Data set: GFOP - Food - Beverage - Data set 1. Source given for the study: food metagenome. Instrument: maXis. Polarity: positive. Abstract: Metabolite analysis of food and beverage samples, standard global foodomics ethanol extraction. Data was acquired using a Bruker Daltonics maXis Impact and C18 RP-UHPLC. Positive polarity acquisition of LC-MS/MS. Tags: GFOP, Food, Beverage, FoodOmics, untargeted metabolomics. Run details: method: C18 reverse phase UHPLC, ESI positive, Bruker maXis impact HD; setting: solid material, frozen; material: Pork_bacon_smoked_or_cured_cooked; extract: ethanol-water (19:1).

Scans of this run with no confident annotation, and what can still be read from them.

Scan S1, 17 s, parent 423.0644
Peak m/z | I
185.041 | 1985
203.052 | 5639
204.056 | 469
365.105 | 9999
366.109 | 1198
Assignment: Ranked ion formulas (unconfirmed): C14H21ClNaO11+ (score 0.15, explains 83%).

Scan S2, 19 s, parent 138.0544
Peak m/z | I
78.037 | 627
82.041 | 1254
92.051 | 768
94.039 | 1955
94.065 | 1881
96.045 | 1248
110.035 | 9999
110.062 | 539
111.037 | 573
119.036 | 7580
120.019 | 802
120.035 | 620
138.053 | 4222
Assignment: The ion is C7H8NO2+. Class: Pyridines and derivatives. This scan alone may not settle the call. Estimated probability 0.97.
Peak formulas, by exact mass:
- 138.053: C7H8NO2+ (precursor)
- 110.062: C6H8NO+ (loss of CO)
- 96.045: C5H6NO+ (loss of C2H2O)
- 94.065: C6H8N+ (loss of CO2)
- 92.051: C6H6N+ (loss of CH2O2)

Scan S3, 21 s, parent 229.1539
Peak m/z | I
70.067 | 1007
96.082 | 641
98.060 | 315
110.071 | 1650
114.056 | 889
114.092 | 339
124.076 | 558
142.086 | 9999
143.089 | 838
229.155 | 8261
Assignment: [M]+ of C11H21N2O3; best candidate, uncertain: Tmap, CC(C(=O)N1CCCC1C(=O)[O-])[N+](C)(C)C. Estimated probability 0.67.
Peak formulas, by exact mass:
- 229.155: C11H21N2O3+ (precursor)
- 142.086: C7H12NO2+ (loss of C4H9NO)
- 124.076: C7H10NO+
- 114.056: C5H8NO2+
- 96.082: C6H10N+
Candidates, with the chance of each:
- Tmap, CC(C(=O)N1CCCC1C(=O)[O-])[N+](C)(C)C as [M]+: 0.67
- C[N+](C)(C)CCC(=O)N1CCCC1C(=O)O as [M]+ (in silico): 0.03
- something else: 0.30

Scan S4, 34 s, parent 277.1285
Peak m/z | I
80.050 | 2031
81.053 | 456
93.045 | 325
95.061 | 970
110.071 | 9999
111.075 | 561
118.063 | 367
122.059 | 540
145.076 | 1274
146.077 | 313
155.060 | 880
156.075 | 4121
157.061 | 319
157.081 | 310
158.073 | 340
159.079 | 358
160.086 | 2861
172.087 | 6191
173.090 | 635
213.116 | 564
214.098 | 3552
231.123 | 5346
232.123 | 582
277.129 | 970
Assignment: Likely O=C(CCn1cccc1)NC(Cc1cnc[nH]1)C(=O)O (C13H16N4O3, [M+H]+). Class: Carboxylic acids and derivatives. Estimated probability 0.75.
Peak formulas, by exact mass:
- 277.129: C13H17N4O3+ (precursor)
- 231.123: C12H15N4O+ (loss of CH2O2)
- 214.098: C12H12N3O+ (loss of CH5NO2)
- 172.087: C10H10N3+
- 160.086: C9H10N3+
- 156.075: C6H10N3O2+ (piece *NC(Cc1cnc[nH]1)C(=O)O)
- 155.060: C10H7N2+
- 145.076: C9H9N2+
- 122.059: C7H8NO+ (piece *C(=O)CCn1cccc1)
- 110.071: C5H8N3+ histidine immonium
- 95.061: C5H7N2+
- 80.050: C5H6N+ (piece *Cn1cccc1)
Candidates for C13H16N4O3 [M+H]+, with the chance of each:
- O=C(CCn1cccc1)NC(Cc1cnc[nH]1)C(=O)O: 0.75
- something else: 0.25

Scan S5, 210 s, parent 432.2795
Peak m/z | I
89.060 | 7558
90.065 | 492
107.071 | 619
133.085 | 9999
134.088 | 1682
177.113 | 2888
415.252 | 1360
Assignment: Likely Nonaethylene glycol, OCCOCCOCCOCCOCCOCCOCCOCCOCCO (C18H38O10, [M+NH4]+). Class: Organooxygen compounds. Estimated probability 0.86.
Peak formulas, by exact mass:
- 415.252: C18H39O10+ (loss of NH3)
- 133.085: C6H13O3+ (piece *CCOCCOCCO)
- 107.071: C4H11O3+ (piece *OCCOCCO)
- 89.060: C4H9O2+ (piece *CCOCCO)
Candidates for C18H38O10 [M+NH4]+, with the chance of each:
- Nonaethylene glycol, OCCOCCOCCOCCOCCOCCOCCOCCOCCO: 0.86
- something else: 0.14

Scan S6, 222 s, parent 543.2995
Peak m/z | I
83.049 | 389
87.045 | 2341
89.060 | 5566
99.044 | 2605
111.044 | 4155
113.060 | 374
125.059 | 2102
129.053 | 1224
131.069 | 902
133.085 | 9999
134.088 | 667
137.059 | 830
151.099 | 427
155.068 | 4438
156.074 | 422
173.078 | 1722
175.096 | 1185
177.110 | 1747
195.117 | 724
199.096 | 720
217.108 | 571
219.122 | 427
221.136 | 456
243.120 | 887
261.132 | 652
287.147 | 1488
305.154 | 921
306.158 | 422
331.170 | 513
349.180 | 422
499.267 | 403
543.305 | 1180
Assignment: Likely formula C24H46O13 ([M+H]+, ion C24H47O13+). Estimated probability 0.88.
Peak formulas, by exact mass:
- 543.305: C24H47O13+ (precursor)
- 287.147: C14H23O6+
- 261.132: C12H21O6+
- 243.120: C12H19O5+
- 221.136: C10H21O5+
- 219.122: C10H19O5+
- 217.108: C10H17O5+
- 199.096: C10H15O4+
- 195.117: C15H15+
- 175.096: C8H15O4+
- 155.068: C8H11O3+
- 137.059: C8H9O2+
- 133.085: C6H13O3+
- 131.069: C6H11O3+
- 129.053: C6H9O3+
- 125.059: C7H9O2+
- 111.044: C6H7O2+
- 99.044: C5H7O2+
- 89.060: C4H9O2+
- 87.045: C4H7O2+
Candidates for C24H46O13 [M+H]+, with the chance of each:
- OCCOCCOCCOCCOCCOC1COC2C(OCCOCCOCCOCCO)COC12 (in silico): 0.09
- O=C(O)CCCCC(=O)OCCOCCOCCOCCOCCOCCOCCOCCOCCO: 0.04
- something else: 0.87

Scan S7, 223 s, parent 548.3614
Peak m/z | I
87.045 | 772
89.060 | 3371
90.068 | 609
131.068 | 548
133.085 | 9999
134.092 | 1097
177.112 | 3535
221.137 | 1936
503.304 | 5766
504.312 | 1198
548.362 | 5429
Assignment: Likely formula C24H50O12 ([M+NH4]+, ion C24H54NO12+). Class: Organooxygen compounds. Estimated probability 0.79.
Peak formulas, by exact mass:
- 548.362: C24H54NO12+ (precursor)
- 503.304: C22H47O12+ (loss of C2H7N)
- 221.137: C10H21O5+
- 133.085: C6H13O3+
- 89.060: C4H9O2+
- 87.045: C4H7O2+
Candidates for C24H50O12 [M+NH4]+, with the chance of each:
- CCOCCOCCOCCOCCOCCOCCOCCOCCOCCOCCOCCO (in silico): 0.17
- something else: 0.83

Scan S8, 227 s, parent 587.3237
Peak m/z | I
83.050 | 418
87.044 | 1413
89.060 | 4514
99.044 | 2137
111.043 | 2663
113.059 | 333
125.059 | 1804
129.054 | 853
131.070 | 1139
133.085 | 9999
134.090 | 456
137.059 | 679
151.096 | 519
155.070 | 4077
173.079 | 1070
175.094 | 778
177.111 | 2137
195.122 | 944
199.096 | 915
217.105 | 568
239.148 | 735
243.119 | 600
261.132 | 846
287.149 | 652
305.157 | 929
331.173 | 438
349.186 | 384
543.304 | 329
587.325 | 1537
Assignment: Likely formula C26H50O14 ([M+H]+, ion C26H51O14+). Estimated probability 0.78.
Peak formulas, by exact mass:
- 587.325: C26H51O14+ (precursor)
- 287.149: C14H23O6+
- 261.132: C12H21O6+
- 243.119: C12H19O5+
- 239.148: C10H23O6+
- 217.105: C10H17O5+
- 199.096: C10H15O4+
- 195.122: C8H19O5+
- 173.079: C8H13O4+
- 155.070: C8H11O3+
- 151.096: C6H15O4+
- 137.059: C8H9O2+
- 133.085: C6H13O3+
- 131.070: C6H11O3+
- 129.054: C6H9O3+
- 125.059: C7H9O2+
- 111.043: C6H7O2+
- 99.044: C5H7O2+
- 89.060: C4H9O2+
- 87.044: C4H7O2+
- 83.050: C5H7O+
